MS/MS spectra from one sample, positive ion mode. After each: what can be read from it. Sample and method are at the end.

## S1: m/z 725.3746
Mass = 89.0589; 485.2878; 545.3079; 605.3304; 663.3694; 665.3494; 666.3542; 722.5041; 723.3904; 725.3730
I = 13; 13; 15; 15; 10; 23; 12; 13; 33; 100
ion = C4H9O2+; C27H42NaO6+; C29H46NaO8+; -; C34H56NaO11+ (loss of CH2O3); C33H54NaO12+ (loss of C2H4O2); C33H55NaO12+•; -; -; precursor
Annotation: Tentative composition C35H58NaO14+. This scan alone may not settle the call. Elutes at 6.5 min.

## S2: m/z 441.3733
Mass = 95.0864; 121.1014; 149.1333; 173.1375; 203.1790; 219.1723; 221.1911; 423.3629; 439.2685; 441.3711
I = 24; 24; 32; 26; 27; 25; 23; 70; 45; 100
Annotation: Ion formula C30H49O2+; adduct and structure open. This scan alone may not settle the call. Elutes at 6.5 min.

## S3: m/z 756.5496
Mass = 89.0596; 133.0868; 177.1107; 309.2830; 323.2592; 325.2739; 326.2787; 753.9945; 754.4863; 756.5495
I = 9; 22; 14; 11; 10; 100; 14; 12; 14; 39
ion = -; -; -; -; C20H35O3+; C20H37O3+; -; -; -; precursor
Annotation: Tentatively the lipid PA 39:4 (C42H75O8P, [M+NH4]+). This scan alone may not settle the call. Elutes at 6.5 min.

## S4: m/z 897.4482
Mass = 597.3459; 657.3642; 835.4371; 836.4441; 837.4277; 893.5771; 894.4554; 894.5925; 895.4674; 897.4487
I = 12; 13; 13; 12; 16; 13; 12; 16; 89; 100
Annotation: Tentative composition C43H70NaO18+. This scan alone may not settle the call. Elutes at 6.5 min.

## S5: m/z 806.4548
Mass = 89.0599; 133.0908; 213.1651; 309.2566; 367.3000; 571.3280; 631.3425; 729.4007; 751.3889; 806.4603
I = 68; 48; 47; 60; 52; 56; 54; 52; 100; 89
ion = C4H9O2+; -; -; C23H33+; C26H39O+; C26H51O13+; -; C37H61O14+ (loss of C2H7NO2); -; precursor
Annotation: Tentative composition C39H68NO16+. This scan alone may not settle the call. Elutes at 6.5 min.

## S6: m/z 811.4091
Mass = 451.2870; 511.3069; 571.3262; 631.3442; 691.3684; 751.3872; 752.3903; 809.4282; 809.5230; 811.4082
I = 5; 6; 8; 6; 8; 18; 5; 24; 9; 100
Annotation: Tentative composition C39H64NaO16+. This scan alone may not settle the call. Elutes at 6.5 min.

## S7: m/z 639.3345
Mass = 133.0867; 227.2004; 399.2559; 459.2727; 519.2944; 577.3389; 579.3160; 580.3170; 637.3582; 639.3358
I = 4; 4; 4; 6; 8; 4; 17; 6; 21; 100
ion = -; C14H27O2+; C18H39O9+; C25H40NaO6+; -; -; -; -; -; precursor
Annotation: Tentative composition C31H52NaO12+. This scan alone may not settle the call. Elutes at 6.5 min.

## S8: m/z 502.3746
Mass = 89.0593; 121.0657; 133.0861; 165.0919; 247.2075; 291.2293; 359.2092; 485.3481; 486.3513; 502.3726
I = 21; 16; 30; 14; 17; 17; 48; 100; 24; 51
ion = -; -; -; -; -; -; -; C27H49O7+ (loss of NH3); -; precursor
Annotation: Tentative composition C27H52NO7+. This scan alone may not settle the call. Elutes at 6.4 min.
Chance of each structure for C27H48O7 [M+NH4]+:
  CCCCCCCCCc1ccc(OCCOCCOCCOCCOCCOCCO)cc1, p=0.27
  CCCCCCCCCc1ccccc1OCCOCCOCCOCCOCCOCCO, p=0.21
  none of these, p=0.52

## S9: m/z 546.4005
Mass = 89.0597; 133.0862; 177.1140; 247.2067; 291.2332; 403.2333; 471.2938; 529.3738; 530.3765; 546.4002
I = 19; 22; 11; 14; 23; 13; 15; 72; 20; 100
ion = -; -; -; C17H27O+; -; C20H35O8+; -; C29H53O8+ (loss of NH3); -; precursor
Annotation: Tentatively CCCCCCCCCc1ccc(OCCOCCOCCOCCOCCOCCOCCO)cc1 or a related isomer (C29H52O8, [M+NH4]+). Elutes at 6.4 min.
Chance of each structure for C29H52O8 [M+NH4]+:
  CCCCCCC(C)(C)c1ccc(OCCOCCOCCOCCOCCOCCOCCO)cc1, p=0.21
  CCCCCCCCCc1ccc(OCCOCCOCCOCCOCCOCCOCCO)cc1, p=0.12
  none of these, p=0.67

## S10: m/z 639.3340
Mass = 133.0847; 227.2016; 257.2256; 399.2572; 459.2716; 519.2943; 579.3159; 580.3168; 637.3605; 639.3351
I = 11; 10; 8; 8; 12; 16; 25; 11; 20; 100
ion = -; -; C19H29+; C18H39O9+; C25H40NaO6+; -; -; -; -; precursor
Annotation: Tentative composition C31H52NaO12+. This scan alone may not settle the call. Elutes at 6.5 min.

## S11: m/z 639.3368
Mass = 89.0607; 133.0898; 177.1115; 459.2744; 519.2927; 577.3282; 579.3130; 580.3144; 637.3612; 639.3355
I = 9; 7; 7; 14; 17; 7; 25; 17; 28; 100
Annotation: Tentative composition C31H52NaO12+. This scan alone may not settle the call. Elutes at 6.5 min.

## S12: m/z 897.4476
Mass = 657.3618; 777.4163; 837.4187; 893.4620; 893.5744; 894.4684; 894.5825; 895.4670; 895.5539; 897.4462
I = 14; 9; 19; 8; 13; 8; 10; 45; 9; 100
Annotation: Tentative composition C43H70NaO18+. This scan alone may not settle the call. Elutes at 6.5 min.

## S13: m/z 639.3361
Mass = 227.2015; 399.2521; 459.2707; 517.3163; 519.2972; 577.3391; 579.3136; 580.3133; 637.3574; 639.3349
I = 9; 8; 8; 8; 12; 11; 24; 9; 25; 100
ion = C14H27O2+; C23H36NaO4+; C25H40NaO6+; C30H45O7+; C29H43O8+; -; C29H48NaO10+ (loss of C2H4O2); -; -; precursor
Annotation: Tentative composition C31H52NaO12+. This scan alone may not settle the call. Elutes at 6.5 min.

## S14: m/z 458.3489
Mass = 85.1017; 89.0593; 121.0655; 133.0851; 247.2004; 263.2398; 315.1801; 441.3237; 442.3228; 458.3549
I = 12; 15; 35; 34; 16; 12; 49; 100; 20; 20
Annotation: Likely formula C25H44O6 ([M+NH4]+, ion C25H48NO6+). Elutes at 6.5 min.

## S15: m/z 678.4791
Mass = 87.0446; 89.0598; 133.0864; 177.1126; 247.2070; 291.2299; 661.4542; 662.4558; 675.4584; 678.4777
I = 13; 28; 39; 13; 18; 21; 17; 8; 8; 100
ion = C4H7O2+; C4H9O2+; -; -; -; C19H31O2+; C35H65O11+ (loss of NH3); -; -; precursor
Annotation: Tentatively CCCCCCCCCc1ccc(OCCOCCOCCOCCOCCOCCOCCOCCOCCOCCO)cc1 or a related isomer (C35H64O11, [M+NH4]+). Elutes at 6.4 min.
Chance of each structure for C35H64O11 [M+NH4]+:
  CCCCCCCCCc1ccc(OCCOCCOCCOCCOCCOCCOCCOCCOCCOCCO)cc1, p=0.17
  CCCCCCC(C)(C)c1ccc(OCCOCCOCCOCCOCCOCCOCCOCCOCCOCCO)cc1, p=0.14
  CC(C)CC(C)CC(C)c1ccc(OCCOCCOCCOCCOCCOCCOCCOCCOCCOCCO)cc1, p=0.06
  none of these, p=0.63

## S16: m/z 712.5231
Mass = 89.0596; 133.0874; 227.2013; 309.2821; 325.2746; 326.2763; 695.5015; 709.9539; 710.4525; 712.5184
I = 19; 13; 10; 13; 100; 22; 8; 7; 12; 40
ion = C4H9O2+; -; C14H27O2+; -; C20H37O3+; -; -; -; -; precursor
Annotation: Tentative composition C36H74NO12+. This scan alone may not settle the call. Elutes at 6.5 min.

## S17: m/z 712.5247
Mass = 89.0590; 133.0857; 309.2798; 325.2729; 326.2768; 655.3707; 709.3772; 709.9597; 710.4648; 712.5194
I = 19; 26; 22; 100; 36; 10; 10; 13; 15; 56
ion = C4H9O2+; -; C20H37O2+; C20H37O3+; -; -; -; -; -; precursor
Annotation: Tentative composition C36H74NO12+. This scan alone may not settle the call. Elutes at 6.5 min.

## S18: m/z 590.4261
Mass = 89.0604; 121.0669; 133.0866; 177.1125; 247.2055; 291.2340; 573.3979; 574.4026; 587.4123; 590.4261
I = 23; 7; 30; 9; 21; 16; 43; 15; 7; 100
ion = -; -; -; -; C17H27O+; -; C31H57O9+ (loss of NH3); -; -; precursor
Annotation: Tentatively CCCCCCCCCc1ccc(OCCOCCOCCOCCOCCOCCOCCOCCO)cc1 or a related isomer (C31H56O9, [M+NH4]+). Elutes at 6.4 min.
Chance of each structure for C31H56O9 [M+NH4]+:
  CCCCCCC(C)(C)c1ccc(OCCOCCOCCOCCOCCOCCOCCOCCO)cc1, p=0.19
  CCCCCCCCCc1ccc(OCCOCCOCCOCCOCCOCCOCCOCCO)cc1, p=0.18
  none of these, p=0.63

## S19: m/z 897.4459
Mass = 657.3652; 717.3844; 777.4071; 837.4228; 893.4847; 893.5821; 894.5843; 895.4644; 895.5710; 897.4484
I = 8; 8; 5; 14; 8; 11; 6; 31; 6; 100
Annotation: Tentative composition C43H70NaO18+. This scan alone may not settle the call. Elutes at 6.5 min.

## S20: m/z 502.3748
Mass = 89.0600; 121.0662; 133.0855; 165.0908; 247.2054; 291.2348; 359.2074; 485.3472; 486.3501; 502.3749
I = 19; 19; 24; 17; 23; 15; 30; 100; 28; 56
ion = -; -; -; C10H13O2+; C17H27O+; -; C18H31O7+; C27H49O7+ (loss of NH3); -; precursor
Annotation: Likely formula C27H48O7 ([M+NH4]+, ion C27H52NO7+). Class: Benzene and substituted derivatives. Elutes at 6.4 min.
Chance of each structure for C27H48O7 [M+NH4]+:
  CCCCCCC(C)(C)c1ccc(OCCOCCOCCOCCOCCOCCO)cc1, p=0.13
  CCCCCCCCCc1ccc(OCCOCCOCCOCCOCCOCCO)cc1, p=0.12
  none of these, p=0.75

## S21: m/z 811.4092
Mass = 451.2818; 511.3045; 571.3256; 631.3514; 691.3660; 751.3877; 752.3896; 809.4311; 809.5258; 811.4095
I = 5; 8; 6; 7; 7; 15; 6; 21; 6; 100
ion = C29H39O4+; C31H43O6+; C33H47O8+; C28H55O15+; C37H55O12+; C39H59O14+ (loss of C2H4O2); -; -; -; precursor
Annotation: Tentative composition C41H63O16+. This scan alone may not settle the call. Elutes at 6.5 min.
Chance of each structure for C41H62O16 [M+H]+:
  CCOCC1C2(C)CCC3C(C)(C(OC(C)=O)C(OC(C)=O)C4(C)C3(O)CC(C)C3OC34C(=O)OC)C2C(OC(C)=O)C(OC(C)=O)C1(COC)C(C)OC(C)=O, p=0.08
  CCOCC1(C(C)OC(C)=O)C(OC(C)=O)C(OC(C)=O)C2C(C)(CCC3C2(C)C(OC(C)=O)C(OC(C)=O)C2(C)C3(O)CC(C)C3OC32C(=O)OC)C1COC, p=0.07
  none of these, p=0.85

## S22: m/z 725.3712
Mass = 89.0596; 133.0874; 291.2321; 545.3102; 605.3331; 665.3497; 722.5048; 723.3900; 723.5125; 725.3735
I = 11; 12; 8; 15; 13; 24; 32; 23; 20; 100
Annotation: Tentative composition C35H58NaO14+. This scan alone may not settle the call. Elutes at 6.4 min.

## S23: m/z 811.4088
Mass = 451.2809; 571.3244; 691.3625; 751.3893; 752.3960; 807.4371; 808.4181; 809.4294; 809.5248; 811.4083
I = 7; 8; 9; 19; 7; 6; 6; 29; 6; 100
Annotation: Tentative composition C39H64NaO16+. This scan alone may not settle the call. Elutes at 6.5 min.

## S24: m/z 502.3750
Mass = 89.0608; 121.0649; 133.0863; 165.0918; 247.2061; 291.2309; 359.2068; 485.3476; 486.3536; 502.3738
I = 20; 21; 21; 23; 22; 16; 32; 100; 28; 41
ion = -; C8H9O+; -; -; C17H27O+; -; C18H31O7+; C27H49O7+ (loss of NH3); -; precursor
Annotation: Likely formula C27H48O7 ([M+NH4]+, ion C27H52NO7+). Class: Benzene and substituted derivatives. Elutes at 6.4 min.
Chance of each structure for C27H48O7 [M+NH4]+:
  CCCCCCC(C)(C)c1ccc(OCCOCCOCCOCCOCCOCCO)cc1, p=0.13
  CCCCCCCCCc1ccc(OCCOCCOCCOCCOCCOCCO)cc1, p=0.12
  none of these, p=0.75

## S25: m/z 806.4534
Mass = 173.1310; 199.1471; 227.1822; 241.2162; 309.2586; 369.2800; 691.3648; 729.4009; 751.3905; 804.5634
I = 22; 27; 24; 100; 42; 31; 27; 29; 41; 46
ion = C13H17+; C15H19+; -; C15H29O2+; C23H33+; C25H37O2+; C37H55O12+; C37H61O14+ (loss of C2H7NO2); -; -
Annotation: Tentative composition C39H68NO16+. This scan alone may not settle the call. Elutes at 6.5 min.

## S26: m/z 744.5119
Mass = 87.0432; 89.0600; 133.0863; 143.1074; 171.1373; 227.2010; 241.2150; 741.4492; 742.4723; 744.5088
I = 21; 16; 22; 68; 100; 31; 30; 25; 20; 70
ion = C4H7O2+; C4H9O2+; -; C8H15O2+; C10H19O2+; C14H27O2+; C15H29O2+; -; -; precursor
Annotation: Tentative composition C36H74NO14+. Elutes at 6.5 min.
Chance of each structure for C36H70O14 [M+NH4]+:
  CCCCCCCC(=O)OCCOCCOCCOCCOCCOCCOCCOCCOCCOCCOCCOC(=O)CCCCC, p=0.45
  none of these, p=0.55

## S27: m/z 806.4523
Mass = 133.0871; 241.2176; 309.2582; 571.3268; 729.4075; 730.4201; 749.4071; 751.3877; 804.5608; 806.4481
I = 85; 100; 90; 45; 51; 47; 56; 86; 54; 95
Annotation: Tentative composition C39H68NO16+. Elutes at 6.5 min.

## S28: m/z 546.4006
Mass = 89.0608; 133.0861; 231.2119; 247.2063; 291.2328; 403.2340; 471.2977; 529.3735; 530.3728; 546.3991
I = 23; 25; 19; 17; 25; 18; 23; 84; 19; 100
ion = -; -; -; C17H27O+; C19H31O2+; C20H35O8+; -; C29H53O8+ (loss of NH3); -; precursor
Annotation: Tentatively CCCCCCCCCc1ccc(OCCOCCOCCOCCOCCOCCOCCO)cc1 or a related isomer (C29H52O8, [M+NH4]+). Elutes at 6.4 min.
Chance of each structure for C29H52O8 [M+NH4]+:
  CCCCCCC(C)(C)c1ccc(OCCOCCOCCOCCOCCOCCOCCO)cc1, p=0.21
  CCCCCCCCCc1ccc(OCCOCCOCCOCCOCCOCCOCCO)cc1, p=0.12
  none of these, p=0.67

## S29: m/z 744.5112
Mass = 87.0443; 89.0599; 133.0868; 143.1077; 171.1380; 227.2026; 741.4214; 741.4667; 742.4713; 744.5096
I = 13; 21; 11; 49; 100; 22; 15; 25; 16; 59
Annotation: Ion formula C36H74NO14+; adduct and structure open. This scan alone may not settle the call. Elutes at 6.5 min.

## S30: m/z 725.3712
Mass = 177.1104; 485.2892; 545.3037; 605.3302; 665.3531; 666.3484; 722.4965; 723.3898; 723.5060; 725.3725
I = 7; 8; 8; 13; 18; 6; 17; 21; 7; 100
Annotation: Tentative composition C35H58NaO14+. This scan alone may not settle the call. Elutes at 6.5 min.

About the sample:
Organism or sample type: Homo sapiens
Mass spectrometer: maXis
Study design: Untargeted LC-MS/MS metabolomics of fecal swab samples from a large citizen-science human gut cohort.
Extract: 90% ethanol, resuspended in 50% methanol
Material: feces
Dataset: AmericanGut3K dataset
Keywords: Fecal
